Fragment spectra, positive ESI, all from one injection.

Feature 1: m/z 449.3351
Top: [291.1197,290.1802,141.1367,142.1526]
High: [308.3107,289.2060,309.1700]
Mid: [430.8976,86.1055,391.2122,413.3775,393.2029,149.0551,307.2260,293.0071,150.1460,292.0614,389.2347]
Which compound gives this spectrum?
Best ion formula, uncertain: C26H45N2O4+. A better scan would help confirm this. Much of the strong signal is not assigned to this ion. Retention 25.0 min.

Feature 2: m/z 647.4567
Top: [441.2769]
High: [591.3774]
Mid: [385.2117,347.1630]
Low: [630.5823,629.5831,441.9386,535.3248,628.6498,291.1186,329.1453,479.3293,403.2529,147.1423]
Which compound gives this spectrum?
Composition C42H64O3P+; not identified further. A better scan would help confirm this. Retention 24.9 min.

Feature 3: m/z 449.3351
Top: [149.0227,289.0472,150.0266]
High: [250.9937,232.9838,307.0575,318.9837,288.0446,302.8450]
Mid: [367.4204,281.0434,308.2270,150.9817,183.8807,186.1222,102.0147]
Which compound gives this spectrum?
Best ion formula, uncertain: C26H45N2O4+. A better scan would help confirm this. Retention 25.0 min.

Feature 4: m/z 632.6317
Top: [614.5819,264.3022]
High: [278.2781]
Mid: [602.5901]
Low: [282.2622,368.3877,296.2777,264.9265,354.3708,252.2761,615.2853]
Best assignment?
Best ion formula, uncertain: C42H82NO2+. A better scan would help confirm this. Much of the strong signal is not assigned to this ion. Retention 25.0 min.

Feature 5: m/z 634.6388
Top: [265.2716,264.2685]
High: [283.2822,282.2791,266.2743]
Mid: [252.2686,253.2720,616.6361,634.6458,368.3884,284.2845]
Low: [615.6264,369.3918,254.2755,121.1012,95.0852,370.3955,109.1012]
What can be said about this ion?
Reads as inorganic or metal-containing ion. A better scan would help confirm this. Estimated probability 0.78. Retention 25.2 min.

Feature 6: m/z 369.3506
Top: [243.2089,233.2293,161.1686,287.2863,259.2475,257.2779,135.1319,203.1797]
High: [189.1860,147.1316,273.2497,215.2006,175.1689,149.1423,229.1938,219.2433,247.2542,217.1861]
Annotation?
Best ion formula, uncertain: C27H45+. A better scan would help confirm this. Much of the strong signal is not assigned to this ion. Retention 25.1 min.

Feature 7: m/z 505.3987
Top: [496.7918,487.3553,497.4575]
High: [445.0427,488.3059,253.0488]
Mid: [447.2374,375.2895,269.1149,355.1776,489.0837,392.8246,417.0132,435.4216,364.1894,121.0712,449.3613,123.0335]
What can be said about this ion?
Best ion formula, uncertain: C30H53N2O4+. A better scan would help confirm this. Much of the strong signal is not assigned to this ion. Retention 25.1 min.

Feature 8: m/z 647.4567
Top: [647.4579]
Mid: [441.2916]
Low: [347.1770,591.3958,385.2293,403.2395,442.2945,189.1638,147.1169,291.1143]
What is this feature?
[M+H]+ of C42H63O3P; best candidate, uncertain: Irgafos 168, CC(C)(C)c1ccc(OP(Oc2ccc(C(C)(C)C)cc2C(C)(C)C)Oc2ccc(C(C)(C)C)cc2C(C)(C)C)c(C(C)(C)C)c1. Likely class: Benzene and substituted derivatives. Estimated probability 0.61. Retention 24.9 min.
Possible structures for C42H63O3P [M+H]+ (probability): Irgafos 168, CC(C)(C)c1ccc(OP(Oc2ccc(C(C)(C)C)cc2C(C)(C)C)Oc2ccc(C(C)(C)C)cc2C(C)(C)C)c(C(C)(C)C)c1: 0.61; tris(3,5-ditert-butylphenyl) phosphite, CC(C)(C)c1cc(OP(Oc2cc(C(C)(C)C)cc(C(C)(C)C)c2)Oc2cc(C(C)(C)C)cc(C(C)(C)C)c2)cc(C(C)(C)C)c1: 0.07; something else: 0.32
Assigned peaks: 647.4579 C42H64O3P+ precursor; 591.3958 C38H56O3P+ loss of C4H8; 403.2395 C24H36O3P+; 347.1770 C20H28O3P+; 291.1143 C16H20O3P+; 189.1638 C14H21+; 147.1169 C11H15+

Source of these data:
Sample origin: Homo sapiens
Extract: modified Folch chloroform/methanol
Method: LC-MS positive mode, Orbitrap Velos, CSH column
Material: plasma
Data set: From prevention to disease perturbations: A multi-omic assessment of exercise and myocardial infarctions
